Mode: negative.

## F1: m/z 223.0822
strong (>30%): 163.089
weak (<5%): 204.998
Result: Ion formula probably C8H15O7-. This ion alone may not settle the call. Some main peaks are unassigned, so the spectrum may be mixed. It comes off at 7.8 min. Collision energy 35.

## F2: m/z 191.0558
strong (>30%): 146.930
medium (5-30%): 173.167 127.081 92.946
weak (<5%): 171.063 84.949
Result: Ion formula probably C7H11O6-. Some main peaks are unassigned, so the spectrum may be mixed. It comes off at 7.9 min. Collision energy 35.

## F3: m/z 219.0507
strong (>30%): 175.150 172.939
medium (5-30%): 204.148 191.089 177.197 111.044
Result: Ion formula probably C8H11O7-. Some main peaks are unassigned, so the spectrum may be mixed. It comes off at 8.0 min. Collision energy 35.

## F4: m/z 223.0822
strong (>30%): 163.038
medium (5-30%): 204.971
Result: Ion formula probably C8H15O7-. This scan alone may not settle the call. Some main peaks are unassigned, so the spectrum may be mixed. It comes off at 7.8 min. Collision energy 35.

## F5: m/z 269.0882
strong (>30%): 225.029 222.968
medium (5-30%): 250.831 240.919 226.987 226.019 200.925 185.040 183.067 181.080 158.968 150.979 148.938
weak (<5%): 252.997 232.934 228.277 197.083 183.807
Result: Ion formula probably C9H17O9-. This ion alone may not settle the call. Some main peaks are unassigned, so the spectrum may be mixed. The spectrum may be mixed. It comes off at 8.1 min. Collision energy 35.

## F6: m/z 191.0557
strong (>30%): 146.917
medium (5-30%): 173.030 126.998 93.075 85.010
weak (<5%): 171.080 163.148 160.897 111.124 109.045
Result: Ion formula probably C7H11O6-. This scan alone may not settle the call. Some main peaks are unassigned, so the spectrum may be mixed. It comes off at 7.9 min. Collision energy 35.

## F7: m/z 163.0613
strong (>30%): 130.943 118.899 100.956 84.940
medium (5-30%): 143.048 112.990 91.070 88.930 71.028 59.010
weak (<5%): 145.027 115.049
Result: Ion formula probably C6H11O5-. Some main peaks are unassigned, so the spectrum may be mixed. It comes off at 8.0 min. Collision energy 35.

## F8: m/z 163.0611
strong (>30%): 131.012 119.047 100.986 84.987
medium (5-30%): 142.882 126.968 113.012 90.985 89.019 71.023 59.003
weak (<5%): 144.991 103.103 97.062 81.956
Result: Ion formula probably C6H11O5-. Some main peaks are unassigned, so the spectrum may be mixed. It comes off at 8.1 min. Collision energy 35.

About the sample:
Listed for the study as a whole: Petroselinum crispum, blank sample
Acquired on: LTQ-FT (Thermo Fisher Scientific)
Run details: tissue: shoot; treatment: greenhouse grown, 34S labeled; organism: Petroselinum crispum; cultivar: Paramount
Study: LC-MS analysis of parsley
